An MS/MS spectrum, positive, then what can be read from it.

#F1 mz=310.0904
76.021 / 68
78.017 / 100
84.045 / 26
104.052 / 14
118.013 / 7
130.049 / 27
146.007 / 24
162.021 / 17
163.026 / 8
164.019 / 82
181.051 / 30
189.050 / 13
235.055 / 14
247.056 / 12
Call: Low-mass fragments fit 130.049 C5H8NO3+, 84.045 C4H6NO+. Possible markers: 84.045 (glutamate or glutamine fragment). No formula scored well. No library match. Retention 128 s.

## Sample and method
Sample origin: Homo sapiens
MS platform: 6545 Q-TOF LC/MS
Material: lung cancer cell lysate
Strain: A549
Title: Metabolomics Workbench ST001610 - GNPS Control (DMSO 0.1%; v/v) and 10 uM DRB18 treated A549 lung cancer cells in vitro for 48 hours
